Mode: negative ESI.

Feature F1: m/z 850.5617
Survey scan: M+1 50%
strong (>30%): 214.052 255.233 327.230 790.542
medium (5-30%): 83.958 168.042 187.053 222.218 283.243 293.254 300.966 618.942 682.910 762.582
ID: A weak lead: PE 40:6, C45H78NO8P, [M+CH3COO]-. tR 12.4 min. CE 28.
Peak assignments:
- 168.042 C8H8O4-•
- 187.053 C8H12O3P-
- 214.052 C12H8NO3-
- 255.233 C16H31O2-
- 283.243 C21H31-
- 327.230 C15H36O5P-
- 762.582 C45H81NO6P- (C2O4 lost)
- 790.542 C45H77NO8P- (C2H4O2 lost)

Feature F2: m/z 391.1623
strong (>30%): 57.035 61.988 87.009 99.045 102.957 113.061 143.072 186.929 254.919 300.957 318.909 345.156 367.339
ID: Tentative composition C17H27O10-. Another ion of the same compound would help confirm this. The spectrum may be mixed. tR 12.4 min. CE 28.

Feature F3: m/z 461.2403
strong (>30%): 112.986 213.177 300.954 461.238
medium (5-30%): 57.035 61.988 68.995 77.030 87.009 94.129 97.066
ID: Tentative composition C22H37O10-. This scan alone may not settle the call. Much of the strong signal is not assigned to this ion. The spectrum may be mixed. tR 12.4 min. CE 28.

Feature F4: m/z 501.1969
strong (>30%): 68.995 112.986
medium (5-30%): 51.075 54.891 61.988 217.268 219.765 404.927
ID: Tentative composition C21H32F3O10-. Another ion of the same compound would help confirm this. The spectrum may be mixed. tR 12.4 min. CE 28.
Peak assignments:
- 112.986 C2F3O2-

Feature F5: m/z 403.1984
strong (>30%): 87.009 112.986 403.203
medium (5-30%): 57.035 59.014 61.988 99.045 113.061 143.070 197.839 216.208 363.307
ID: Small ions: 113.061 C6H9O2-, 99.045 C5H7O2-, 87.009 C3H3O3-, 59.014 C2H3O2-, 57.035 C3H5O-. The spectrum may be mixed. tR 12.4 min. CE 28.

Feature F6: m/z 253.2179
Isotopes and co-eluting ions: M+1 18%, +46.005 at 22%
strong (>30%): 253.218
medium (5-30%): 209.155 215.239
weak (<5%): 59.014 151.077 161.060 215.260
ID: C16H29O2-; most likely C16H30O2 as [M-H]-. No structure assigned. tR 12.4 min. CE 28.

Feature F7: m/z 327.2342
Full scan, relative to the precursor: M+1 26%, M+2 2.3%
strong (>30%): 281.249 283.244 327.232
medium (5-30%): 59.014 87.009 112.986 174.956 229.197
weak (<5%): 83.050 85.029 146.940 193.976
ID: The ion is C22H31O2-. Class: Fatty Acyls. Possibly formed in the source. tR 12.4 min. CE 28.
Peak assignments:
- 59.014 C2H3O2-
- 83.050 C5H7O-
- 85.029 C4H5O2-
- 229.197 C17H25- (C5H6O2 lost)
- 283.244 C21H31- (CO2 lost)
- 327.232 C22H31O2- (precursor)

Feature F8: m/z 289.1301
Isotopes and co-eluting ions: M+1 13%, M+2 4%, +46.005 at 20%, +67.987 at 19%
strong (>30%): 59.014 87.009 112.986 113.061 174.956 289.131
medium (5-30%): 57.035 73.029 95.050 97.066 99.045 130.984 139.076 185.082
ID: Reads as magnesium adduct ion (MgC12H24NO3Cl-). tR 12.5 min. CE 28.

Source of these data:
Source: Mus musculus
Mass spectrometer: Thermo Q Exactive HF hybrid Orbitrap
Medium: standard chow diet
Material: liver
Dataset: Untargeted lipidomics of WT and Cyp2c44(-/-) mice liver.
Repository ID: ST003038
